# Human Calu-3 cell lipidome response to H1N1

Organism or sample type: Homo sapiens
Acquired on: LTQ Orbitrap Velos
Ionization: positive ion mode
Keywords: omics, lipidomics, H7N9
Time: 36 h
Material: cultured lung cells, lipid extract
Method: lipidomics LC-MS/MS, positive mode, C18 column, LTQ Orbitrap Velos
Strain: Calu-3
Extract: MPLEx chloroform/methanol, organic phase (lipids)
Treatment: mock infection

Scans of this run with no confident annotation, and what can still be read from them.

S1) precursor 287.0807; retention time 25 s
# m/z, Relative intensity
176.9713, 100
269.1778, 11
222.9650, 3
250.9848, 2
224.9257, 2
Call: Formula candidates: C9H21O6P2+ (39% of fragment height); C10H15N4O4S+ (44% of fragment height).

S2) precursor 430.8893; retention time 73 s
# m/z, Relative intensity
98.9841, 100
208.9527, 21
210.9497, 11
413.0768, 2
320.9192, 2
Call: Likely inorganic or metal-containing ion.

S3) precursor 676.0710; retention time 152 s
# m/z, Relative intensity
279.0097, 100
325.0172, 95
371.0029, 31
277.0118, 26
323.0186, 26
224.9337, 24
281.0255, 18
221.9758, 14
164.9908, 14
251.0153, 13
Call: Unassigned.

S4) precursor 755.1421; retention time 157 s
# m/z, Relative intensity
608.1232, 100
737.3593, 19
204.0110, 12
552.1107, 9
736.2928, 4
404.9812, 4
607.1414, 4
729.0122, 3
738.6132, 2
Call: Formula candidates: C28H36O22P+ (52% of fragment height).

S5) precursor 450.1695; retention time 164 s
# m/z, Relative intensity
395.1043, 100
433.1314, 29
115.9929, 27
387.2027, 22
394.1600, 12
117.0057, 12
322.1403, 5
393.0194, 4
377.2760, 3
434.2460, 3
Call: Formula candidates: C21H28N3O6S+ (51% of fragment height).

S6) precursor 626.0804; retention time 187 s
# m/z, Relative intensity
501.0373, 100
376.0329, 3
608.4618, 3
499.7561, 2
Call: Formula candidates: C19H25NNaO21+ (63% of fragment height).

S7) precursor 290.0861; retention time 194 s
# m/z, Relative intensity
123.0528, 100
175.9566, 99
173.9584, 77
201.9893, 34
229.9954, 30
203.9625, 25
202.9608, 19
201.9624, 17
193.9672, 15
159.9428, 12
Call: Tentative composition C10H13N5NaO4+. Another ion of the same compound would help confirm this. Much of the strong signal is not assigned to this ion.

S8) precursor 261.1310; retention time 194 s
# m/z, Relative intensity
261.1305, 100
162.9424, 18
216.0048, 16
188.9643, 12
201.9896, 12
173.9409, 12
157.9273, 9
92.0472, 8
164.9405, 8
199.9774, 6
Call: Tentative composition C10H22NaO6+. Another ion of the same compound would help confirm this.

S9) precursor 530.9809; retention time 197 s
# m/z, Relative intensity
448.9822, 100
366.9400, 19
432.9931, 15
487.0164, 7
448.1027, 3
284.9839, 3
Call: Likely inorganic or metal-containing ion.

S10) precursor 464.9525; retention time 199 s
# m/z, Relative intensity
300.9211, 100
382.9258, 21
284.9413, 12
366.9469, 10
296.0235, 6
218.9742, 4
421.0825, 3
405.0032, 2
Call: Likely inorganic or metal-containing ion.

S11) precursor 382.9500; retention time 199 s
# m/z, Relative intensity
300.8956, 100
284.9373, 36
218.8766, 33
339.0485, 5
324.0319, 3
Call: Likely inorganic or metal-containing ion.

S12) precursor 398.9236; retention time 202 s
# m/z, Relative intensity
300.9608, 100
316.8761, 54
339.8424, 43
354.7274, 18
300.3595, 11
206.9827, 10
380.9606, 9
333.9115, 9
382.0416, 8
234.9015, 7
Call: Likely inorganic or metal-containing ion.

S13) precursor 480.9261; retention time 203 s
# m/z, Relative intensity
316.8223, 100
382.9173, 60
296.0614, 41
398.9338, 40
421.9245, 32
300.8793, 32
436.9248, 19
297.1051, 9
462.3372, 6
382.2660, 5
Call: Likely inorganic or metal-containing ion.

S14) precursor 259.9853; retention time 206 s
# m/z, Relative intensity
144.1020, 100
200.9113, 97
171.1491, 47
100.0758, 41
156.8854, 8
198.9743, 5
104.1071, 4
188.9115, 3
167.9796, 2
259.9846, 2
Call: Neutral losses: C3H9N to 200.9113.

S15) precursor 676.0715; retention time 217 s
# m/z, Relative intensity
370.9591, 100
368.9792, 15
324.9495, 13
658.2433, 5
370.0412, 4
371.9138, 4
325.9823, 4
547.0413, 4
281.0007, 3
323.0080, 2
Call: Unassigned.

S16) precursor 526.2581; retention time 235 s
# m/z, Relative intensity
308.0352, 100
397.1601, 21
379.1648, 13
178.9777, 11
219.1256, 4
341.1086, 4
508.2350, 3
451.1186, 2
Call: Ion C25H40N3O7S+, likely [M+H]+ of C25H39N3O7S; structure open. Likely class: Carboxylic acids and derivatives. This scan alone may not settle the call.
Ranked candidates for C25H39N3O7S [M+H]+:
CC(C)(C)c1cc(CSCC(NC(=O)CCC(N)C(=O)O)C(=O)NCC(=O)O)cc(C(C)(C)C)c1O: 0.30
not listed: 0.70
Annotated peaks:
379.1648 = C22H23N2O4+
308.0352 = C14H12O6S+•

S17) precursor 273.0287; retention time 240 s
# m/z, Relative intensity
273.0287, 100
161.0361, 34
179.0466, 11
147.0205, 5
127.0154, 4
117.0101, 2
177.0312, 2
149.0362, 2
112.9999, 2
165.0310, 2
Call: Likely metal adduct ion.

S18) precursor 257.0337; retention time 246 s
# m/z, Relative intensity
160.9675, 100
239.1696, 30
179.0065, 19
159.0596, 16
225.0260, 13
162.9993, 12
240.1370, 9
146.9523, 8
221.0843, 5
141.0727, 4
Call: The ion is C7H15O6P2+. This scan alone may not settle the call. Much of the strong signal is not assigned to this ion.

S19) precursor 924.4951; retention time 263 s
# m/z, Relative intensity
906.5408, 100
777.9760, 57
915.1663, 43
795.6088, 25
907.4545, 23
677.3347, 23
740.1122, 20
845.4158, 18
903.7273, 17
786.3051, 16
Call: Tentative composition C47H74NO17+. Much of the strong signal is not assigned to this ion.

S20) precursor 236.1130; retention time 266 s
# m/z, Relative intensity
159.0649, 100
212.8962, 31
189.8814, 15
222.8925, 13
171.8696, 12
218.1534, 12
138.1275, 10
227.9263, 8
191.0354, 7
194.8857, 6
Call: Tentative composition C9H18NO6+. This scan alone may not settle the call.
Ranked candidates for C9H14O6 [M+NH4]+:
triacetin, CC(=O)OCC(COC(C)=O)OC(C)=O: 0.11
not listed: 0.89
Annotated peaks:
159.0649 = C7H11O4+ loss of C2H7NO2

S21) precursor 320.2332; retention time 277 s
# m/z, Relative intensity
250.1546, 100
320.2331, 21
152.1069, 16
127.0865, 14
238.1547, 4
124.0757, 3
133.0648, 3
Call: Tentative composition C18H30N3O2+.
Annotated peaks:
320.2331 = C18H30N3O2+ (precursor)
250.1546 = C13H20N3O2+ loss of C5H10
238.1547 = C12H20N3O2+ loss of C6H10
152.1069 = C9H14NO+
127.0865 = C6H11N2O+

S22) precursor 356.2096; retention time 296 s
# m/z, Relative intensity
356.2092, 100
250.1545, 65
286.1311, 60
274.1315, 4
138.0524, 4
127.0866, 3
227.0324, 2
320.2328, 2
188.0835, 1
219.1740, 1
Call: Formula candidates: C17H31N3O3P+ (70% of fragment height).

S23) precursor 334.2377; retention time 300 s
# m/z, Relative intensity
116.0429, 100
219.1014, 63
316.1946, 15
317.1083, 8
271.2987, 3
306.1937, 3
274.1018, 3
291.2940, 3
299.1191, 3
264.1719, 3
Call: Tentative composition C20H32NO3+. Much of the strong signal is not assigned to this ion.

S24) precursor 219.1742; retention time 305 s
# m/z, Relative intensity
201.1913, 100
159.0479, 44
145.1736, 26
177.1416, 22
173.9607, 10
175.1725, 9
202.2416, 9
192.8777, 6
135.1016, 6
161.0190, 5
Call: Neutral losses: C2H2O3 to 145.1736.

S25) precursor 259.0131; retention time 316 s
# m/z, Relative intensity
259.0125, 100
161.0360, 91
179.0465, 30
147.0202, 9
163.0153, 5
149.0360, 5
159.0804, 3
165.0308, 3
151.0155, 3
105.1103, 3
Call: Likely metal adduct ion.

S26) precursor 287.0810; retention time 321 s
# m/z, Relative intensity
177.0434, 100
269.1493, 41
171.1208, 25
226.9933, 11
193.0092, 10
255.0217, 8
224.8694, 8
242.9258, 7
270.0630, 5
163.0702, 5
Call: Tentative composition C9H21O6P2+. This scan alone may not settle the call.
Ranked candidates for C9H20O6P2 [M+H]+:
CCC1(COP(C)(=O)OC)COP(C)(=O)OC1: 0.25
CCC1(COP(C)(=O)CO)COP(C)(=O)OC1: 0.06
COP1(=O)OC(C)(P(=O)(OC)OC)CC1(C)C: 0.05
not listed: 0.64
Annotated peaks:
177.0434 = C3H15O4P2+

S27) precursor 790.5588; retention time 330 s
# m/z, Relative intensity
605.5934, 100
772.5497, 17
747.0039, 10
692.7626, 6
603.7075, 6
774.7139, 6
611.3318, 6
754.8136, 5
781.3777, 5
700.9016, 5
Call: Tentative composition C42H81NO10P+.

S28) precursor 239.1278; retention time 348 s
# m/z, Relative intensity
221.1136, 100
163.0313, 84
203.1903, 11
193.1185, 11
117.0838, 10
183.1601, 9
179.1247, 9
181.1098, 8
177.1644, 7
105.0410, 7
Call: Tentative composition C13H19O4+. This scan alone may not settle the call.

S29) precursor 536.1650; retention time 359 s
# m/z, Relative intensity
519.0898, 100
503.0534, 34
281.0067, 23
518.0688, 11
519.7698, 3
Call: Likely siloxane background ion. This scan alone may not settle the call.

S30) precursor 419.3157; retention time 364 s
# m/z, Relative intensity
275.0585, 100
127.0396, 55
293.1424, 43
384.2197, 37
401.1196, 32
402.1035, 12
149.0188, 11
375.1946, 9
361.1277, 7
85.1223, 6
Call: Tentative composition C26H43O4+. Much of the strong signal is not assigned to this ion.

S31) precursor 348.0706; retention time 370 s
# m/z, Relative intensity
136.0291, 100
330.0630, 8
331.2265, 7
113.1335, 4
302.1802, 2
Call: No confident match or formula.

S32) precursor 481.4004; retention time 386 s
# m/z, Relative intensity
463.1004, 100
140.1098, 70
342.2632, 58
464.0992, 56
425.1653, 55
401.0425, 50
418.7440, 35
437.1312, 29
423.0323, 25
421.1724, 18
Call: The ion is C28H53N2O4+. This scan alone may not settle the call. Much of the strong signal is not assigned to this ion.

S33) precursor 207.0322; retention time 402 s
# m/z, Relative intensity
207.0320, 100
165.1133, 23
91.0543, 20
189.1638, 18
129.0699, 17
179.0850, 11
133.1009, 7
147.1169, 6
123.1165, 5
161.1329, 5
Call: Small ions: 91.0543 C7H7+.

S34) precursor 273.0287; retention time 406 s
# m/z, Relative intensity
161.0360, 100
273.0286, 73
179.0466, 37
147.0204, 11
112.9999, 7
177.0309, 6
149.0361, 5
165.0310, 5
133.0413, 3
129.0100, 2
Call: Likely metal adduct ion.
